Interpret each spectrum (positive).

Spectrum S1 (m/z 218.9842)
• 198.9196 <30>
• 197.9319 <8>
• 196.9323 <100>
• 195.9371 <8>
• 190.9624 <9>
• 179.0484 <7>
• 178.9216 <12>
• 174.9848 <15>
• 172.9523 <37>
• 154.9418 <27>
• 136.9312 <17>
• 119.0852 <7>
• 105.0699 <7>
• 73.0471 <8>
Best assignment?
Formula: undetermined. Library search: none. Elutes at 1.2 min.

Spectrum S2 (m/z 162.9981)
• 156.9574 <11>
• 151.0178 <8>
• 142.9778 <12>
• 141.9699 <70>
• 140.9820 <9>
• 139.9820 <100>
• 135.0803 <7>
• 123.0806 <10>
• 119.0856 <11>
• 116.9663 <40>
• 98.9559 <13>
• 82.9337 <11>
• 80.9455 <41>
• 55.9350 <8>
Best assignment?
Likely inorganic or metal-containing ion. This scan alone may not settle the call. Elutes at 1.0 min.

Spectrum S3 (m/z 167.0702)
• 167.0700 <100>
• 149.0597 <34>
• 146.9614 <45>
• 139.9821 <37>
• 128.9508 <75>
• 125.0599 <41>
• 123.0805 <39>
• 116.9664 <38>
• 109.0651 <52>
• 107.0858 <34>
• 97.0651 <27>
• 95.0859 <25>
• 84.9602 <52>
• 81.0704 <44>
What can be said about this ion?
Neutral losses: H2O to 149.0597, C2H2O to 125.0599, CO2 to 123.0805, C3H2O3 to 81.0704. Fragments with one fitting formula: 125.0599 C7H9O2+, 123.0805 C8H11O+, 109.0651 C7H9O+, 107.0858 C8H11+, 97.0651 C6H9O+, 95.0859 C7H11+, 81.0704 C6H9+. Formula: undetermined. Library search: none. Elutes at 1.1 min.

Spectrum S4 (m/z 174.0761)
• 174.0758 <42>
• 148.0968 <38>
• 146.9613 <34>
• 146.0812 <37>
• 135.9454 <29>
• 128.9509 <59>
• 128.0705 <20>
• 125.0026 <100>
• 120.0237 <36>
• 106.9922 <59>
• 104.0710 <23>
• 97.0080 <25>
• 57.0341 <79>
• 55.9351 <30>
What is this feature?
Ion formula probably C7H12NO4+. Some main peaks are unassigned, so the spectrum may be mixed. Elutes at 1.0 min.

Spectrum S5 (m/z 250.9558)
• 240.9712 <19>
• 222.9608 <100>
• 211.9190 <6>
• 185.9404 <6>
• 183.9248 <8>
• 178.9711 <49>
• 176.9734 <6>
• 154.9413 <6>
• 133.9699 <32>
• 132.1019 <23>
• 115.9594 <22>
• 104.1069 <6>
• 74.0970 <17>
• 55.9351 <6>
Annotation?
Likely inorganic or metal-containing ion. Elutes at 1.1 min.

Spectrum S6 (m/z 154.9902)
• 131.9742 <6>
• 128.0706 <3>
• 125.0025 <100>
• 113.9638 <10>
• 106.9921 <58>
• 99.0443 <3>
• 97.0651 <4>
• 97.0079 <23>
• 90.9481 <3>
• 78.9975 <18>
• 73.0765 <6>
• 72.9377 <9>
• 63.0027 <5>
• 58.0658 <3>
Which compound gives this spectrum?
Reads as iron adduct ion (FeC4H7N2O+). This scan alone may not settle the call. Elutes at 1.1 min.

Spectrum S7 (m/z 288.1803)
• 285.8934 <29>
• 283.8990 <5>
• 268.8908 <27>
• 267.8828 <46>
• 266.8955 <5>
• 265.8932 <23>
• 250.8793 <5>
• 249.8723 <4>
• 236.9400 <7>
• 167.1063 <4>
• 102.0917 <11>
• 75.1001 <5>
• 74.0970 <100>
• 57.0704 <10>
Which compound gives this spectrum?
Composition C14H26NO5+; not identified further. Some main peaks are unassigned, so the spectrum may be mixed. Elutes at 1.1 min.

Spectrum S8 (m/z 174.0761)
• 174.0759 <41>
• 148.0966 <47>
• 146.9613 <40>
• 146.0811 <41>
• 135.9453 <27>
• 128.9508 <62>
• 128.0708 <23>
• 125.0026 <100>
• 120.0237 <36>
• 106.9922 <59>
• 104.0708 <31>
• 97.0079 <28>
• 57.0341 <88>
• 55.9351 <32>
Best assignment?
Ion formula probably C7H12NO4+. Some main peaks are unassigned, so the spectrum may be mixed. Elutes at 1.1 min.

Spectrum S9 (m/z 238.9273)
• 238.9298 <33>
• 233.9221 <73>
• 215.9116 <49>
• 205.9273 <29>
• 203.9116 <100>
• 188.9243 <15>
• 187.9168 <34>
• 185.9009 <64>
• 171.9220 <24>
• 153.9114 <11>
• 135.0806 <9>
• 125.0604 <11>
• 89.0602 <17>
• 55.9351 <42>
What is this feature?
Reads as iron adduct ion (FeC4H6NO5Cl+). Elutes at 1.2 min.

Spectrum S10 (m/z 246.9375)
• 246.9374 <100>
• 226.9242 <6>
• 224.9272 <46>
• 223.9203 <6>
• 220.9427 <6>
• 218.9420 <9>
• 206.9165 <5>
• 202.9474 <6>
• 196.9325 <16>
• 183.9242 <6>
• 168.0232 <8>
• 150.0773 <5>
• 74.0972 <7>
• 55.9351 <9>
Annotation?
Neutral losses: CO2 to 202.9474. Formula: undetermined. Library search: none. Elutes at 1.1 min.

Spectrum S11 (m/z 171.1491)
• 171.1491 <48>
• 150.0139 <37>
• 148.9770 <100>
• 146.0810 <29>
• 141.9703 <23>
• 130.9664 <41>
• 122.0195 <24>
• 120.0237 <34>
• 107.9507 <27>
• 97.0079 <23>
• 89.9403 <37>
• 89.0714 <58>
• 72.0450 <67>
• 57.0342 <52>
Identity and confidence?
Likely formula C9H18N2O ([M+H]+, ion C9H19N2O+). Some main peaks are unassigned, so the spectrum may be mixed. Elutes at 1.1 min.

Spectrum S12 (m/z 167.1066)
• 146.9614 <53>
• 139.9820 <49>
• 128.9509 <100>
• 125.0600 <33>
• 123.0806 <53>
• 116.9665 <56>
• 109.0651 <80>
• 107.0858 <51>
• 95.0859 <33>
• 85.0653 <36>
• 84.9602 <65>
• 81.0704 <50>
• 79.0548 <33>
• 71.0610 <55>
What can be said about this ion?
Neutral losses: C3H6 to 125.0600, C2H4O2 to 107.0858. Fragments with one fitting formula: 125.0600 C7H9O2+, 123.0806 C8H11O+, 109.0651 C7H9O+, 107.0858 C8H11+, 95.0859 C7H11+, 85.0653 C5H9O+, 81.0704 C6H9+, 79.0548 C6H7+. Formula: undetermined. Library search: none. Elutes at 1.2 min.

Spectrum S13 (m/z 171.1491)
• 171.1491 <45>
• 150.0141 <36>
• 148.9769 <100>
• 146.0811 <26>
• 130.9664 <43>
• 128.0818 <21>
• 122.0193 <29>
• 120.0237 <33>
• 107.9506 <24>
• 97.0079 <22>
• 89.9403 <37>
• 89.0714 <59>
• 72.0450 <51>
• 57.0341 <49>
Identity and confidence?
Likely formula C9H18N2O ([M+H]+, ion C9H19N2O+). Some main peaks are unassigned, so the spectrum may be mixed. Elutes at 1.2 min.

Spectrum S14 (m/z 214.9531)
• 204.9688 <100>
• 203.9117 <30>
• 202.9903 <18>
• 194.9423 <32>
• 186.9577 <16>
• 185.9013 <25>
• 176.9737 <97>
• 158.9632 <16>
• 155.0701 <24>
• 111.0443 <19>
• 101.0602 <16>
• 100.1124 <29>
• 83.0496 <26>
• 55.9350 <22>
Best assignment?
Formula: undetermined. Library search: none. Elutes at 1.2 min.

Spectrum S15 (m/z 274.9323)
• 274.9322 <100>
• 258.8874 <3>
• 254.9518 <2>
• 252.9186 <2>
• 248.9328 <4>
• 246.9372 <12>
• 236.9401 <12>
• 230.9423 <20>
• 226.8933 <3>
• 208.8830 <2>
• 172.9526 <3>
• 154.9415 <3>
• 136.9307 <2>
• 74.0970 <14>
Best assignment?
Likely inorganic or metal-containing ion. Elutes at 1.1 min.

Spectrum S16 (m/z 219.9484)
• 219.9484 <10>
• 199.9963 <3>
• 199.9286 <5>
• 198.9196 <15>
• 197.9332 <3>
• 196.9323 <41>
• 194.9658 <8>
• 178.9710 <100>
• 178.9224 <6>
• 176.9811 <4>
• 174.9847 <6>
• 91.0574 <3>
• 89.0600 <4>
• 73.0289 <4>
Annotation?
Likely inorganic or metal-containing ion. This scan alone may not settle the call. Elutes at 1.1 min.

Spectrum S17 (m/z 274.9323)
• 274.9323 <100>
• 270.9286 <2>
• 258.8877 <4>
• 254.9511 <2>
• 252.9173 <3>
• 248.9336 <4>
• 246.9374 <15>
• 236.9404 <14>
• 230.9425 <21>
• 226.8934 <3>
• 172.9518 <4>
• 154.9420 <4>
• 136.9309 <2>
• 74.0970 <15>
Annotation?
Likely inorganic or metal-containing ion. Elutes at 1.2 min.

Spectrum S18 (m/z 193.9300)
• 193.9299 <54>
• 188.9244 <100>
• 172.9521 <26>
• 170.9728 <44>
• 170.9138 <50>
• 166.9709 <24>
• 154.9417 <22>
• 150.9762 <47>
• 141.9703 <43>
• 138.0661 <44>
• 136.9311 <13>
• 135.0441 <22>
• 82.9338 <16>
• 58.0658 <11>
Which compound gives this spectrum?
Likely inorganic or metal-containing ion. Elutes at 1.1 min.

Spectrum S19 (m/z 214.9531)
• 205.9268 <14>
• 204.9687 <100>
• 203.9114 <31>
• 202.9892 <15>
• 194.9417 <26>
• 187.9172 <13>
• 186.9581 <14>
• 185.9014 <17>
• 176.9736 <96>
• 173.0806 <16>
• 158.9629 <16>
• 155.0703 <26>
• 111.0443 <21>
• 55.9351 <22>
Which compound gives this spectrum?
Neutral losses: CO to 186.9581. Formula: undetermined. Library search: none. Elutes at 1.1 min.

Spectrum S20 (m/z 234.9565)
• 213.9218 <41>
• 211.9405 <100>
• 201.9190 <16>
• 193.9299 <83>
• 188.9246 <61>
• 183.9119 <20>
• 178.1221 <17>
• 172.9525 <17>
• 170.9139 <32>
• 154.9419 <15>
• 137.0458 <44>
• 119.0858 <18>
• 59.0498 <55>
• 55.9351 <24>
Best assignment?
Reads as iron adduct ion (FeC5H8N2O3Cl+). Elutes at 1.2 min.

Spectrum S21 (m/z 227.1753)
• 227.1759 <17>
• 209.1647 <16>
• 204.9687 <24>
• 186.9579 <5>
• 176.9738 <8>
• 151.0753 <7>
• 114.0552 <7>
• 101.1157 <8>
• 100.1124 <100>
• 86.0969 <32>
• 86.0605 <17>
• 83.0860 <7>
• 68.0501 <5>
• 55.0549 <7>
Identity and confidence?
Likely formula C12H22N2O2 ([M+H]+, ion C12H23N2O2+). Elutes at 1.2 min.
Chance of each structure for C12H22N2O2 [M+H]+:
Cyclo(L-leucyl-leucyl), CC(C)CC1NC(=O)C(CC(C)C)NC1=O (0.11)
Cyclo-(Leu-Ile), CCC(C)C1N=C(O)C(CC(C)C)N=C1O (0.04)
cyclo(L-isoleucyl-isoleucyl), CCC(C)C1NC(=O)C(C(C)CC)NC1=O (0.03)
other (0.82)
Peak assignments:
55.0549 C4H7+
68.0501 C4H6N+
83.0860 C6H11+
86.0605 C4H8NO+
86.0969 C5H12N+
100.1124 C6H14N+
114.0552 C5H8NO2+
209.1647 C12H21N2O+ loss of H2O
227.1759 precursor

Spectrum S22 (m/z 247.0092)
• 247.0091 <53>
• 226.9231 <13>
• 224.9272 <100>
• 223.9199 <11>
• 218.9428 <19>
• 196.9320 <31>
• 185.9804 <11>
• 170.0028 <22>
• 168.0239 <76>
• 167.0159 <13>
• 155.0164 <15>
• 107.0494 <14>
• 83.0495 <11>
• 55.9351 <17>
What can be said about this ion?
Formula: undetermined. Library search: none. Elutes at 1.2 min.

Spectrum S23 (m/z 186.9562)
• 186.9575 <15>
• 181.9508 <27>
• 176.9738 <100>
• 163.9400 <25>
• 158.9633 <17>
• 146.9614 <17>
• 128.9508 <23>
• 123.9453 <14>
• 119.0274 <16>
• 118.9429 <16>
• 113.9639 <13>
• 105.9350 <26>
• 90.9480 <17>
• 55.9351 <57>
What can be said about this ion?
Likely inorganic or metal-containing ion. Elutes at 1.2 min.

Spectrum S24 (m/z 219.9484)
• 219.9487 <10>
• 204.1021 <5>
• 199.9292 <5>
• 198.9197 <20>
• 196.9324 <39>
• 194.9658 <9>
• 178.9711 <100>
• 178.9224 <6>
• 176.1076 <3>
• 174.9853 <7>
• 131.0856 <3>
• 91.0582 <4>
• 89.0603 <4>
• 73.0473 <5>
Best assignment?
Likely inorganic or metal-containing ion. This scan alone may not settle the call. Elutes at 1.1 min.

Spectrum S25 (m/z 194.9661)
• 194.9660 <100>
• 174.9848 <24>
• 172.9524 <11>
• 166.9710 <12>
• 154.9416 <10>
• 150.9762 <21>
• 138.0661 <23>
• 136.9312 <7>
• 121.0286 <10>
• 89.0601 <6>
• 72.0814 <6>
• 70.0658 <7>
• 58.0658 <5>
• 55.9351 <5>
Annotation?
Neutral losses: CO to 166.9710, CO2 to 150.9762. Formula: undetermined. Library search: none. Elutes at 1.1 min.

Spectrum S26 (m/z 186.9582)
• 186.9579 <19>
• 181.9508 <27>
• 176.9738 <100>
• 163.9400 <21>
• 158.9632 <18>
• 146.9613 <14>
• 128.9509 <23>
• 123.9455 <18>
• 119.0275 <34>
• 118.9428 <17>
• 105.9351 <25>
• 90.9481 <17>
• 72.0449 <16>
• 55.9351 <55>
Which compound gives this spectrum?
Likely inorganic or metal-containing ion. Elutes at 1.1 min.

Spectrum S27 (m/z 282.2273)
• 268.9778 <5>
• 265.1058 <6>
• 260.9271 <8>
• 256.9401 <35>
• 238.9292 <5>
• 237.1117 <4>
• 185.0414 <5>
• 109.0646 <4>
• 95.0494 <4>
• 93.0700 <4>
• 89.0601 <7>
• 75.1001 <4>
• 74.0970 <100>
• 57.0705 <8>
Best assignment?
Ion formula probably C13H32NO5+. The call may need more than this one scan. Elutes at 1.1 min.
Peak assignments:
57.0705 C4H9+
89.0601 C4H9O2+

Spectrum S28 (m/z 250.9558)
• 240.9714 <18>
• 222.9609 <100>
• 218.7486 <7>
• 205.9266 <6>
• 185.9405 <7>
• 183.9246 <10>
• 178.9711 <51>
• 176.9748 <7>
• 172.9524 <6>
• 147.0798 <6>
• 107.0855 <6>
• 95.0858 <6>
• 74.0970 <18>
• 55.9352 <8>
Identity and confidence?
Likely inorganic or metal-containing ion. This scan alone may not settle the call. Elutes at 1.2 min.

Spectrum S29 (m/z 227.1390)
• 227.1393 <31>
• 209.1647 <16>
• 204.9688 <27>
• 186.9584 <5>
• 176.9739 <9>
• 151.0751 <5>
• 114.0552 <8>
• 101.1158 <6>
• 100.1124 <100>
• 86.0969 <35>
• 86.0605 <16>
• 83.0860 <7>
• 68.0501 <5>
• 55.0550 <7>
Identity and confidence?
Likely formula C11H18N2O3 ([M+H]+, ion C11H19N2O3+). Likely class: Carboxylic acids and derivatives. Elutes at 1.2 min.
Chance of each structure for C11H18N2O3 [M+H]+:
CCC(C)C(NC(=O)C1CC=CN1)C(=O)O (in silico) (0.11)
other (0.89)
Peak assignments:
55.0550 C4H7+
68.0501 C4H6N+
83.0860 C6H11+
86.0605 C4H8NO+
86.0969 C5H12N+
100.1124 C6H14N+
114.0552 C5H8NO2+
151.0751 C9H11O2+ loss of C2H8N2O
227.1393 precursor

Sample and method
Source given for the study: environmental samples
Mass spectrometer: Q Exactive HF
Preparation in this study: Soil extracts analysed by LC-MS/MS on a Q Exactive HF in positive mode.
Material: forest soil
Setting: forest
Method: positive mode LC-MS/MS, Q Exactive HF
Study: Tuebingen Forest Soil Meta-Metabolome
